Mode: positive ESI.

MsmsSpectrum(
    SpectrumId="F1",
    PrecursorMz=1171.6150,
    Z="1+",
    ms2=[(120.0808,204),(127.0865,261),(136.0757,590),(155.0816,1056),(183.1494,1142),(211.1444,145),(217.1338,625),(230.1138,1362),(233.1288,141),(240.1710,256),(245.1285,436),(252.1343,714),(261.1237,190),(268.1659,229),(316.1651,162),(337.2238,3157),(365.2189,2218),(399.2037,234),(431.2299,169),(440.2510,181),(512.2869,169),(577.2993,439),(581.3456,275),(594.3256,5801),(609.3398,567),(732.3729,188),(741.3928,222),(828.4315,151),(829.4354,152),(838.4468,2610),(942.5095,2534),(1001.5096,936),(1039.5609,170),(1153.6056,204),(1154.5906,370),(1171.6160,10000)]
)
Small ions: 155.0816 C7H11N2O2+, 136.0757 C8H10NO+. RT = 6.8 min

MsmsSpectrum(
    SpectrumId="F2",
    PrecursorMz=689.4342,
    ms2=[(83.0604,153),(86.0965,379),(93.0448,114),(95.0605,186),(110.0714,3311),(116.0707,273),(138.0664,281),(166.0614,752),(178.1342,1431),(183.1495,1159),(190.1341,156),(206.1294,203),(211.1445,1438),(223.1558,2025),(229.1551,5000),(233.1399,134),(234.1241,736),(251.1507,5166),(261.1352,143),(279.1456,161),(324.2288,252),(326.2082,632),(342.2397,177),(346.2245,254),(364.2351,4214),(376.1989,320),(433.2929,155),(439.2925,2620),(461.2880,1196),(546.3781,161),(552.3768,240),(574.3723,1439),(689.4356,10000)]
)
Tentatively CC(C)CC(N)C(=O)NC(Cc1cnc[nH]1)C(=O)NC(CC(C)C)C(=O)N1CCCC1C(=O)NC(CC(C)C)C(=O)N1CCCC1C(=O)O or a related isomer (C34H56N8O7, [M+H]+). Confidence 0.52. RT = 6.8 min.
Ranked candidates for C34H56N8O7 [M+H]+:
  CC(C)CC(N)C(=O)NC(Cc1cnc[nH]1)C(=O)NC(CC(C)C)C(=O)N1CCCC1C(=O)NC(CC(C)C)C(=O)N1CCCC1C(=O)O 37%
  not listed 63%
Peak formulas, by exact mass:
  689.4356 precursor
  324.2288 C17H30N3O3+
  251.1507 C12H19N4O2+
  234.1241 C12H16N3O2+
  229.1551 C11H21N2O3+
  223.1558 C11H19N4O+
  211.1445 C11H19N2O2+
  183.1495 C10H19N2O+
  178.1342 C10H16N3+
  166.0614 C7H8N3O2+
  138.0664 C6H8N3O+
  116.0707 C5H10NO2+
  110.0714 C5H8N3+
  86.0965 C5H12N+

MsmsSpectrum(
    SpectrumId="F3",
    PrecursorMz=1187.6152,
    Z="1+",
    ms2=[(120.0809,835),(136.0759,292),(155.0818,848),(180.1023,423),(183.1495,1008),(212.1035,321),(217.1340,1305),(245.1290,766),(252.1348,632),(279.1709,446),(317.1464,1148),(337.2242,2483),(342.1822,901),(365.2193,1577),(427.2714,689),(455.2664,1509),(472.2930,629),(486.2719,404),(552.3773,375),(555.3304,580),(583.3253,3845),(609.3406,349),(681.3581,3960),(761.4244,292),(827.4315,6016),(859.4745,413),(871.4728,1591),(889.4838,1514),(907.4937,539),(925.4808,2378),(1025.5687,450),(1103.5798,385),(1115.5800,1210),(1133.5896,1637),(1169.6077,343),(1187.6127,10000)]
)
Small ions: 155.0818 C7H11N2O2+, 120.0809 C8H10N+. RT = 6.9 min

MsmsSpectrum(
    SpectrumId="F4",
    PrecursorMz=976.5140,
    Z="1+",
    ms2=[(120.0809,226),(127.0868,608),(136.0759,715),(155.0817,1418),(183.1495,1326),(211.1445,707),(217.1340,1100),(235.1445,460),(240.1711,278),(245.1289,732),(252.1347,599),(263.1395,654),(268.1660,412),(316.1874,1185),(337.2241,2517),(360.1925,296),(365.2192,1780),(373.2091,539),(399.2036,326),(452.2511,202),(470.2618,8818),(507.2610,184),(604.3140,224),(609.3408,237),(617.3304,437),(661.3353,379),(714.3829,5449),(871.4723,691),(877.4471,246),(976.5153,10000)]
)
C49H70N9O12+; most likely C49H69N9O12 as [M+H]+. No structure assigned. Confidence 0.81. RT = 6.9 min.
Peak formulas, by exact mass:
  976.5153 precursor
  373.2091 C17H25N8O2+
  365.2192 C19H25N8+
  337.2241 C17H29N4O3+
  268.1660 C13H22N3O3+
  263.1395 C14H19N2O3+
  252.1347 C12H18N3O3+
  245.1289 C14H17N2O2+
  235.1445 C13H19N2O2+
  217.1340 C13H17N2O+
  211.1445 C11H19N2O2+
  183.1495 C10H19N2O+
  155.0817 C7H11N2O2+
  136.0759 C8H10NO+
  127.0868 C6H11N2O+

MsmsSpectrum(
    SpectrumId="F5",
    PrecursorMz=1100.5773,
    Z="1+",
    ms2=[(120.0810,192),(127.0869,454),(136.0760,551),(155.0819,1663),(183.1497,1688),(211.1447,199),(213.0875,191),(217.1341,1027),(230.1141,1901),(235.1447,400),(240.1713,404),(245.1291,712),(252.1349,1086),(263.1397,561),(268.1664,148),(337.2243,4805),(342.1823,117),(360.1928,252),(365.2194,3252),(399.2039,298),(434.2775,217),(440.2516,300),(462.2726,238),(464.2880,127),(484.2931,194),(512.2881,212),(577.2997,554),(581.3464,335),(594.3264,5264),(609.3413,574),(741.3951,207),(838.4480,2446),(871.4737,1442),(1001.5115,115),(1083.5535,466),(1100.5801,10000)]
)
Ion formula C55H78N11O13+; adduct and structure open. Confidence 0.98. RT = 6.9 min.
Peak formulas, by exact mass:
  1100.5801 precursor
  512.2881 C28H34N9O+
  462.2726 C24H32N9O+
  440.2516 C21H30N9O2+
  434.2775 C23H32N9+
  399.2039 C22H23N8+
  365.2194 C19H25N8+
  360.1928 C20H22N7+
  337.2243 C19H31NO4+•
  263.1397 C14H19N2O3+
  252.1349 C12H18N3O3+
  245.1291 C14H17N2O2+
  240.1713 C12H22N3O2+
  235.1447 C13H19N2O2+
  217.1341 C13H17N2O+
  183.1497 C10H19N2O+
  155.0819 C7H11N2O2+
  136.0760 C8H10NO+
  127.0869 C6H11N2O+

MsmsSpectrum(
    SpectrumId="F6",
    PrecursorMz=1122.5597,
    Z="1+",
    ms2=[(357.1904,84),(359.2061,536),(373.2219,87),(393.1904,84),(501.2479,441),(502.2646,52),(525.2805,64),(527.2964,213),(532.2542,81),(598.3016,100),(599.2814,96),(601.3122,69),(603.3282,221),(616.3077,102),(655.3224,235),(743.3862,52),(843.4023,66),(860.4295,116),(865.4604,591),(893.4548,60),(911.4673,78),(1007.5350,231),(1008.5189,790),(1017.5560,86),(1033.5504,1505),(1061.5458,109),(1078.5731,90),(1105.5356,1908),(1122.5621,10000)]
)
C55H77N11NaO13+; most likely C55H77N11O13 as [M+Na]+. No structure assigned. Another ion of the same compound would help confirm this. Confidence 0.73. RT = 6.9 min.
Peak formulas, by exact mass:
  1122.5621 precursor
  1008.5189 C53H70N9O11+
  1007.5350 C53H71N10O10+

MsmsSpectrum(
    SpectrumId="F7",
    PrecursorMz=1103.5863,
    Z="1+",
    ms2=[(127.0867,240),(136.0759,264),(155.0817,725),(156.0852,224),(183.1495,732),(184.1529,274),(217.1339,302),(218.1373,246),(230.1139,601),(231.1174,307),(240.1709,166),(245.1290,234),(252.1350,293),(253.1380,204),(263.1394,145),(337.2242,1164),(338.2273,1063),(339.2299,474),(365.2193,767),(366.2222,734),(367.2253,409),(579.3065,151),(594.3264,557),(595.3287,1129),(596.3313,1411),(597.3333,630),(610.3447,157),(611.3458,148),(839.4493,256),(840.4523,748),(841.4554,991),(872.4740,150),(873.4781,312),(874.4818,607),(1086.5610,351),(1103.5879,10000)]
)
Losses from the precursor: NH3 to 1086.5610. Small ions: 155.0817 C7H11N2O2+, 136.0759 C8H10NO+, 127.0867 C6H11N2O+. Commonly read as 136.0759 (tyrosine immonium), though other structures fit. RT = 6.9 min

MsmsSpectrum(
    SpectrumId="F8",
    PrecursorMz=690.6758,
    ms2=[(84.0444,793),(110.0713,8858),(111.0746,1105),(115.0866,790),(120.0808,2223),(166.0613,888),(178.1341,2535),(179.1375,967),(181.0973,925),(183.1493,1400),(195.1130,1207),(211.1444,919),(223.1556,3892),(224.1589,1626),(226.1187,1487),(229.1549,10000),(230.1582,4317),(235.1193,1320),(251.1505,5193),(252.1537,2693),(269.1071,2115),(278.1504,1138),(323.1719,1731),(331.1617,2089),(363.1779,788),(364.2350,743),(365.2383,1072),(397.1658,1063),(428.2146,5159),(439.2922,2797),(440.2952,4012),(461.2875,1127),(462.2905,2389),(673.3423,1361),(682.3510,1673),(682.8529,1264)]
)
Small ions: 120.0808 C8H10N+, 115.0866 C5H11N2O+, 110.0713 C5H8N3+, 84.0444 C4H6NO+. Commonly read as 120.0808 (phenylalanine immonium), 110.0713 (histidine immonium), though other structures fit. RT = 6.9 min

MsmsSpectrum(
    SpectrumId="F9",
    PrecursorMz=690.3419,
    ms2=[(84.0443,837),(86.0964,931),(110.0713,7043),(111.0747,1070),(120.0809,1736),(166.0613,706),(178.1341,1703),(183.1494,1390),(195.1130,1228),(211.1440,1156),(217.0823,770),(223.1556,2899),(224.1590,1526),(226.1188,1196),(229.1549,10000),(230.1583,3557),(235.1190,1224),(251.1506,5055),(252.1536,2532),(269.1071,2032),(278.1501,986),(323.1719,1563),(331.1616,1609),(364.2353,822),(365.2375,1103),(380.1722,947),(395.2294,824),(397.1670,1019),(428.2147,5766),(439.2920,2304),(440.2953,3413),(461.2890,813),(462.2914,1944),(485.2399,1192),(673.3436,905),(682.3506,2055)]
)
Small ions: 120.0809 C8H10N+, 110.0713 C5H8N3+, 86.0964 C5H12N+, 84.0443 C4H6NO+. Commonly read as 120.0809 (phenylalanine immonium), 110.0713 (histidine immonium), though other structures fit. RT = 6.9 min

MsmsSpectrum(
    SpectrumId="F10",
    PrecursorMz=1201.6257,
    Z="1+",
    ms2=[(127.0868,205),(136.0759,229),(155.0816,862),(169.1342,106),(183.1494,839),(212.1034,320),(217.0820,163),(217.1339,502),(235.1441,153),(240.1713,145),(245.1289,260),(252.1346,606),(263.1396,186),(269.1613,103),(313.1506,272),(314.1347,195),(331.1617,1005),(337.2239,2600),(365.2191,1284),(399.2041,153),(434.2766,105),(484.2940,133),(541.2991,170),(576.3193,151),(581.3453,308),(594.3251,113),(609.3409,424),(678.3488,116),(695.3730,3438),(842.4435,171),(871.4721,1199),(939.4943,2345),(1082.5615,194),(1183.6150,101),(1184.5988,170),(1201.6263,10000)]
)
C59H85N12O15+; most likely C59H84N12O15 as [M+H]+. No structure assigned. Confidence 0.75. RT = 6.9 min.
Peak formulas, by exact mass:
  1201.6263 precursor
  1184.5988 C59H82N11O15+ (loss of NH3)
  399.2041 C22H23N8+
  337.2239 C17H29N4O3+
  314.1347 C13H20N3O6+
  313.1506 C13H21N4O5+
  263.1396 C14H19N2O3+
  252.1346 C12H18N3O3+
  245.1289 C14H17N2O2+
  240.1713 C12H22N3O2+
  235.1441 C13H19N2O2+
  217.1339 C13H17N2O+
  217.0820 C8H13N2O5+
  212.1034 C9H14N3O3+
  183.1494 C10H19N2O+
  155.0816 C7H11N2O2+
  136.0759 C8H10NO+
  127.0868 C6H11N2O+

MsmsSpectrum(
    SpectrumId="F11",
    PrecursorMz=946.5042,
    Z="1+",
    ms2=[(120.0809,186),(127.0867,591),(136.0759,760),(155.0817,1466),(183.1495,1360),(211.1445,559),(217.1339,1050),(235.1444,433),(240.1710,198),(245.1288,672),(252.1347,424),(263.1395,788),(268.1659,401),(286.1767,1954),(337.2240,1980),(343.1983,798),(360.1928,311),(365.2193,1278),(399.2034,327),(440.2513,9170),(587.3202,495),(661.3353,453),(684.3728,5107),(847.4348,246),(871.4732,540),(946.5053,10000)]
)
C48H68N9O11+; most likely C48H67N9O11 as [M+H]+. No structure assigned. Confidence 0.82. RT = 7.0 min.
Peak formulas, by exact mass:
  946.5053 precursor
  587.3202 C33H47O9+
  365.2193 C19H25N8+
  337.2240 C17H29N4O3+
  268.1659 C13H22N3O3+
  263.1395 C14H19N2O3+
  252.1347 C12H18N3O3+
  245.1288 C14H17N2O2+
  235.1444 C13H19N2O2+
  217.1339 C13H17N2O+
  211.1445 C11H19N2O2+
  183.1495 C10H19N2O+
  155.0817 C7H11N2O2+
  136.0759 C8H10NO+
  127.0867 C6H11N2O+

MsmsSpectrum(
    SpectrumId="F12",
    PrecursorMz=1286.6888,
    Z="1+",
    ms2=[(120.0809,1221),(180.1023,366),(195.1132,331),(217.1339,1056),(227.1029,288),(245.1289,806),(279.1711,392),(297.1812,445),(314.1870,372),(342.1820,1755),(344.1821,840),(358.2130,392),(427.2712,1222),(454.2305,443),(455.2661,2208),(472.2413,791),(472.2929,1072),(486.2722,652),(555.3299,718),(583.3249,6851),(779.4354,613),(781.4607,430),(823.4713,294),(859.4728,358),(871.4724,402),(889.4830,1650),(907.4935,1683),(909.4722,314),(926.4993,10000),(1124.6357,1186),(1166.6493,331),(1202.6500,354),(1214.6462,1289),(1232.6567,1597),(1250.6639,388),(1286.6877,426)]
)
Losses from the precursor: 3 H2O to 1232.6567, C6H10O5 to 1124.6357. Small ions: 120.0809 C8H10N+. RT = 7.0 min

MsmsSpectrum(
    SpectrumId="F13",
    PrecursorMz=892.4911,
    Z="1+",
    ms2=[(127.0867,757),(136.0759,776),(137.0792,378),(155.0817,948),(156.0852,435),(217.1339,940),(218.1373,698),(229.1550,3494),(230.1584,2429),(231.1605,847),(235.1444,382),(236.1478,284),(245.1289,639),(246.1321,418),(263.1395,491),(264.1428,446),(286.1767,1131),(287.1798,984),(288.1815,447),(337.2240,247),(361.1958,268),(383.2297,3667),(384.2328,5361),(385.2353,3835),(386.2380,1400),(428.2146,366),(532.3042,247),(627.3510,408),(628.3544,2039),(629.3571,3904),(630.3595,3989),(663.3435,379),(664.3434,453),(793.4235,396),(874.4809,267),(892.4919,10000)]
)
Small ions: 155.0817 C7H11N2O2+, 136.0759 C8H10NO+, 127.0867 C6H11N2O+. RT = 7.0 min

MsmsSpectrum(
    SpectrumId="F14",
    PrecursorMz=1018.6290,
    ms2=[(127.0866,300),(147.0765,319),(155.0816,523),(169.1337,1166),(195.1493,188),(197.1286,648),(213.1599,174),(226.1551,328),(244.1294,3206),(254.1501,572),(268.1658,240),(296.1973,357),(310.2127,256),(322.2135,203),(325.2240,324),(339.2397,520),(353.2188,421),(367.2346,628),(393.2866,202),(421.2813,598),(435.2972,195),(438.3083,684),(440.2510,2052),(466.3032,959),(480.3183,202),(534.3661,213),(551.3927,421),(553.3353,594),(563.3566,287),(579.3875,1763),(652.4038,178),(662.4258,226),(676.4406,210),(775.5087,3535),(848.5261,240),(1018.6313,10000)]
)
Small ions: 169.1337 C9H17N2O+, 155.0816 C7H11N2O2+, 147.0765 C5H11N2O3+, 127.0866 C6H11N2O+. RT = 7.0 min

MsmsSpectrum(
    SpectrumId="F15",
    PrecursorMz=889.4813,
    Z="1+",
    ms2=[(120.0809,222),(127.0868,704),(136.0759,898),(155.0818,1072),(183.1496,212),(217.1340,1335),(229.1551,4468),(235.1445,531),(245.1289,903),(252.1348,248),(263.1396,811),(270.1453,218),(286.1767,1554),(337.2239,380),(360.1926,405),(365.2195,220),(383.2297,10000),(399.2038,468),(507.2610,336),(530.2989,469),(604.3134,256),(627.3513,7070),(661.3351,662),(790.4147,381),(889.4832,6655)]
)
Tentatively CCC(C)C(NC(=O)C1CCCN1C(=O)CNC(=O)C1CCCN1C(=O)C(Cc1ccccc1)NC(=O)C1CCCN1C(=O)C(Cc1ccc(O)cc1)NC(=O)C(N)C(C)C)C(=O)O or a related isomer (C46H64N8O10, [M+H]+). Confidence 0.51. RT = 7.1 min.
Ranked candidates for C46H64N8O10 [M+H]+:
  CCC(C)C(NC(=O)C1CCCN1C(=O)CNC(=O)C1CCCN1C(=O)C(Cc1ccccc1)NC(=O)C1CCCN1C(=O)C(Cc1ccc(O)cc1)NC(=O)C(N)C(C)C)C(=O)O 38%
  not listed 62%
Peak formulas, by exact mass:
  889.4832 precursor
  399.2038 C22H23N8+
  360.1926 C20H22N7+
  263.1396 C14H19N2O3+
  245.1289 C14H17N2O2+
  235.1445 C13H19N2O2+
  229.1551 C11H21N2O3+
  217.1340 C13H17N2O+
  155.0818 C7H11N2O2+
  136.0759 C8H10NO+
  127.0868 C6H11N2O+

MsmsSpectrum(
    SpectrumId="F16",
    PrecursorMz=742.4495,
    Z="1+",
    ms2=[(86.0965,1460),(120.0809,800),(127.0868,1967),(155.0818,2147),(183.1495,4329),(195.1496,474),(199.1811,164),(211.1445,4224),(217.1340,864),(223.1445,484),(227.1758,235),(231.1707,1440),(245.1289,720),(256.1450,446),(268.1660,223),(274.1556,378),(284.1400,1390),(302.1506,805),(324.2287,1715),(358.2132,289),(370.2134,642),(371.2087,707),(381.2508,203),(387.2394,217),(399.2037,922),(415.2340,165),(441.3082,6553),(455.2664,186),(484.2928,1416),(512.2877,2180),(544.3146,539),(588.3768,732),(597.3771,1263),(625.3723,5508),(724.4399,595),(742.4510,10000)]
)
Tentatively CCC(C)C(NC(=O)C1CCCN1C(=O)C(Cc1ccccc1)NC(=O)C1CCCN1C(=O)CN)C(=O)NC(CC(C)C)C(=O)NC(C(=O)O)C(C)C or a related isomer (C38H59N7O8, [M+H]+). Likely class: Polypeptides. Confidence 0.52. RT = 7.1 min.
Ranked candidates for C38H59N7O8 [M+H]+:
  CCC(C)C(NC(=O)C1CCCN1C(=O)C(Cc1ccccc1)NC(=O)C1CCCN1C(=O)CN)C(=O)NC(CC(C)C)C(=O)NC(C(=O)O)C(C)C 20%
  CCC(C)C(NC(=O)C(NC(=O)C1CCCN1C(=O)C(Cc1ccccc1)NC(=O)C1CCCN1C(=O)CN)C(C)CC)C(=O)NC(C(=O)O)C(C)C 19%
  not listed 61%
Peak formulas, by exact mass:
  742.4510 precursor
  724.4399 C38H58N7O7+ (loss of H2O)
  399.2037 C23H29NO5+•
  371.2087 C22H29NO4+•
  324.2287 C17H30N3O3+
  302.1506 C16H20N3O3+
  284.1400 C16H18N3O2+
  274.1556 C15H20N3O2+
  256.1450 C15H18N3O+
  245.1289 C14H17N2O2+
  231.1707 C11H23N2O3+
  223.1445 C12H19N2O2+
  217.1340 C13H17N2O+
  211.1445 C11H19N2O2+
  195.1496 C11H19N2O+
  183.1495 C10H19N2O+
  155.0818 C7H11N2O2+
  127.0868 C6H11N2O+
  120.0809 C8H10N+
  86.0965 C5H12N+

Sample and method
Acquired on: Orbitrap Fusion Lumos
Preparation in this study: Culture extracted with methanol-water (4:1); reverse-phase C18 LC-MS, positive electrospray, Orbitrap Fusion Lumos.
Run details: run type: pooled QC; method: C18 reverse phase, positive ESI, Orbitrap Fusion Lumos
Project: Bile salt hydrolase Inhibitor (GR-7) and Cholic acid (CA)/Deoxycholic Acid (DCA) treated Bifidobacterium Samples
